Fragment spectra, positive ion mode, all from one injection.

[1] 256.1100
S (> 20 %)	50.9384, 57.0707 [C4H9+], 66.9991, 71.0496 [C4H7O+], 71.0862 [C5H11+], 88.0762 [C4H10NO+], 102.0916 [C5H12NO+], 149.8671, 175.0488, 200.0793
Identity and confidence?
Best ion formula, uncertain: C13H19ClNO2+. It comes off at 472 s.

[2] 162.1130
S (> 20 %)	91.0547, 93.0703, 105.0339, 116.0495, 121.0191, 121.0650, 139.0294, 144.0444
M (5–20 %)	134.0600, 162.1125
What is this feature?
Best ion formula, uncertain: C7H16NO3+. Another ion of the same compound would help confirm this. It comes off at 318 s.

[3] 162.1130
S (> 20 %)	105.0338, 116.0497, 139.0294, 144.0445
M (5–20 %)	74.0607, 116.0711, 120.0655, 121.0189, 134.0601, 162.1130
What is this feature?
Best ion formula, uncertain: C7H16NO3+. Another ion of the same compound would help confirm this. It comes off at 340 s.

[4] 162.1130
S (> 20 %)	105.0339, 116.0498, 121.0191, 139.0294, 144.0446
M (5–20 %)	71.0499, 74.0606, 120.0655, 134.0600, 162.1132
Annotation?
Best ion formula, uncertain: C7H16NO3+. Another ion of the same compound would help confirm this. It comes off at 342 s.

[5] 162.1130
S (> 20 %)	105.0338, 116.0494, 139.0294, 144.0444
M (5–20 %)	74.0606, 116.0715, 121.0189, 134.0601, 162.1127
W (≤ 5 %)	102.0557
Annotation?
Best ion formula, uncertain: C7H16NO3+. Another ion of the same compound would help confirm this. It comes off at 328 s.

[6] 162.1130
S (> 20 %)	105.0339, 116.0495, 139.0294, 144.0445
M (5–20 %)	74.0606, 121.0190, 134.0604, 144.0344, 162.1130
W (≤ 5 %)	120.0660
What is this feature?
Best ion formula, uncertain: C7H16NO3+. Another ion of the same compound would help confirm this. It comes off at 338 s.

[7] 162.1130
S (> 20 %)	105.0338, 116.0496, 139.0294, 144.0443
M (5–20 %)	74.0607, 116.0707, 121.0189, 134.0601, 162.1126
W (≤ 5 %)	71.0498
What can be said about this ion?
Best ion formula, uncertain: C7H16NO3+. Another ion of the same compound would help confirm this. It comes off at 332 s.

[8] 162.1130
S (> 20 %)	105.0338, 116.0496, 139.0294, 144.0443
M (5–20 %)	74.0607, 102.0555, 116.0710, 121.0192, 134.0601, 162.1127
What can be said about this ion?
Best ion formula, uncertain: C7H16NO3+. Another ion of the same compound would help confirm this. It comes off at 366 s.

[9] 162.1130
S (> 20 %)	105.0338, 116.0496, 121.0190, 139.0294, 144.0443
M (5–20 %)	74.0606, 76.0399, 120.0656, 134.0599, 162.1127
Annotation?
Best ion formula, uncertain: C7H16NO3+. Another ion of the same compound would help confirm this. It comes off at 364 s.

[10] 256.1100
S (> 20 %)	57.0704 [C4H9+], 88.0763 [C4H10NO+], 102.0917 [C5H12NO+], 256.1080 [C13H19ClNO2+ (precursor)]
M (5–20 %)	57.0296, 71.0862 [C5H11+], 216.1104, 239.1514, 249.0907
What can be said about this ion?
Ion C13H19ClNO2+, likely [M+H]+ of C13H18ClNO2; structure open. This scan alone may not settle the call. It comes off at 472 s.

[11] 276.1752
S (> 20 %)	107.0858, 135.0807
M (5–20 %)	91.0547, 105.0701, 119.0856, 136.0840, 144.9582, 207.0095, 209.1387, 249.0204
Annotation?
Fragments with one fitting formula: 119.0856 C9H11+, 105.0701 C8H9+, 91.0547 C7H7+. It comes off at 347 s.

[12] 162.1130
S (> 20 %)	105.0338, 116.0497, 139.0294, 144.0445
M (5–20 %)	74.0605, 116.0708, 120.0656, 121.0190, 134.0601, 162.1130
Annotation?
Best ion formula, uncertain: C7H16NO3+. Another ion of the same compound would help confirm this. It comes off at 344 s.

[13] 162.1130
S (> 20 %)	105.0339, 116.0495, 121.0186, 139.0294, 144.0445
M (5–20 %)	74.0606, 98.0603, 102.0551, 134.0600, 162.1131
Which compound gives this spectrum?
Best ion formula, uncertain: C7H16NO3+. Another ion of the same compound would help confirm this. It comes off at 344 s.

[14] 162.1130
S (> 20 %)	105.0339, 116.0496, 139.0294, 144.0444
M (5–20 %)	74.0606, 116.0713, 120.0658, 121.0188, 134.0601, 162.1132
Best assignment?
Best ion formula, uncertain: C7H16NO3+. Another ion of the same compound would help confirm this. It comes off at 350 s.

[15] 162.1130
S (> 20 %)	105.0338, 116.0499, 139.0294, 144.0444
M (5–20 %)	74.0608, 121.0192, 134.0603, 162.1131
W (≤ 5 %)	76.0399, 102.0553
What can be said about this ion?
Best ion formula, uncertain: C7H16NO3+. Another ion of the same compound would help confirm this. It comes off at 330 s.

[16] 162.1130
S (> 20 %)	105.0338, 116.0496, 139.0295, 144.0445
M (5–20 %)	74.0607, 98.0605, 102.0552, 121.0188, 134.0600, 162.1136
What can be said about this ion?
Best ion formula, uncertain: C7H16NO3+. Another ion of the same compound would help confirm this. It comes off at 337 s.

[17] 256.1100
S (> 20 %)	81.0704 [C6H9+], 88.0761 [C4H10NO+], 166.8761, 194.0639
Which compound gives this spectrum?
Best ion formula, uncertain: C13H19ClNO2+. It comes off at 469 s.

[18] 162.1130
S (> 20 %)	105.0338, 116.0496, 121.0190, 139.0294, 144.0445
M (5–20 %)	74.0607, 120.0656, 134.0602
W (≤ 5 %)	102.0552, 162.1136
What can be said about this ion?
Best ion formula, uncertain: C7H16NO3+. Another ion of the same compound would help confirm this. It comes off at 327 s.

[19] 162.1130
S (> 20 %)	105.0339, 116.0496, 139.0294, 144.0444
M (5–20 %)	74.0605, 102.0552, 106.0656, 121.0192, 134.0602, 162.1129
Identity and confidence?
Best ion formula, uncertain: C7H16NO3+. Another ion of the same compound would help confirm this. It comes off at 343 s.

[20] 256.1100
S (> 20 %)	57.0706 [C4H9+], 74.0606 [C3H8NO+], 88.0761 [C4H10NO+], 102.0917 [C5H12NO+]
M (5–20 %)	69.0707 [C5H9+], 71.0860 [C5H11+], 83.0863 [C6H11+], 88.9050, 95.0858 [C7H11+], 131.9612
What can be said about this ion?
Ion C13H19ClNO2+, likely [M+H]+ of C13H18ClNO2; structure open. This scan alone may not settle the call. It comes off at 471 s.

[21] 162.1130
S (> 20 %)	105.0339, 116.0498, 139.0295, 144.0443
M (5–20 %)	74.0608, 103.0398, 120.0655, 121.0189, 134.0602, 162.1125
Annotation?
Best ion formula, uncertain: C7H16NO3+. Another ion of the same compound would help confirm this. It comes off at 355 s.

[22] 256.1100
S (> 20 %)	57.0707 [C4H9+], 69.0704 [C5H9+], 83.0858 [C6H11+], 88.0762 [C4H10NO+], 102.0919 [C5H12NO+], 158.0681, 200.0787
Identity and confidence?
Best ion formula, uncertain: C13H19ClNO2+. This scan alone may not settle the call. It comes off at 470 s.

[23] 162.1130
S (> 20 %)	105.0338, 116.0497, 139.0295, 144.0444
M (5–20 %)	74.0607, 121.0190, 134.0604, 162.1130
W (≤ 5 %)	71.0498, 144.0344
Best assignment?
Best ion formula, uncertain: C7H16NO3+. Another ion of the same compound would help confirm this. It comes off at 329 s.

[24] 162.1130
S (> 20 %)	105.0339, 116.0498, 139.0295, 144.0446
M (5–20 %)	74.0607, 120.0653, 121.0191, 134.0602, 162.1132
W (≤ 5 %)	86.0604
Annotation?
Best ion formula, uncertain: C7H16NO3+. Another ion of the same compound would help confirm this. It comes off at 358 s.

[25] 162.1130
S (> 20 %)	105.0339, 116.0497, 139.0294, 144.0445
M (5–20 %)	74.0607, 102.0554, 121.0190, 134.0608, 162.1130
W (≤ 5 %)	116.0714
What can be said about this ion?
Best ion formula, uncertain: C7H16NO3+. Another ion of the same compound would help confirm this. It comes off at 324 s.

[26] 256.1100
S (> 20 %)	55.0548 [C4H7+], 57.0707 [C4H9+], 85.9560, 88.0760 [C4H10NO+], 102.0919 [C5H12NO+], 149.9943
Annotation?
Ion C13H19ClNO2+, likely [M+H]+ of C13H18ClNO2; structure open. This scan alone may not settle the call. It comes off at 473 s.

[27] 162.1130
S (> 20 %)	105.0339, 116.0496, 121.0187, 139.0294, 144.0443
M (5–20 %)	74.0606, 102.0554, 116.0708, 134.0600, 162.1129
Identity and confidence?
Best ion formula, uncertain: C7H16NO3+. Another ion of the same compound would help confirm this. It comes off at 338 s.

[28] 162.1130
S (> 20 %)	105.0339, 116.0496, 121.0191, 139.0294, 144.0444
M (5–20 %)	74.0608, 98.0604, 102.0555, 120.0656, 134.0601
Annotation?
Best ion formula, uncertain: C7H16NO3+. It comes off at 363 s.

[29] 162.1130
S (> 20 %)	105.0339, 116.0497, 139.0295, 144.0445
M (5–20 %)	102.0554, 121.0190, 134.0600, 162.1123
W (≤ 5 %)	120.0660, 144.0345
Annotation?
Best ion formula, uncertain: C7H16NO3+. Another ion of the same compound would help confirm this. It comes off at 322 s.

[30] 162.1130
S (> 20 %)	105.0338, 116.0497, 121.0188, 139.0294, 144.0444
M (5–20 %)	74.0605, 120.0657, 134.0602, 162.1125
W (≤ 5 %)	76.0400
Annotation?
Best ion formula, uncertain: C7H16NO3+. Another ion of the same compound would help confirm this. It comes off at 332 s.

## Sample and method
MS platform: Q Exactive Plus
Sample metadata: material: carnitine standard; dose: 1 uM; method: positive mode, Q Exactive Plus; extract: 50% ethanol; treatment: carnitine spot, 10 uM; run type: standard
Title: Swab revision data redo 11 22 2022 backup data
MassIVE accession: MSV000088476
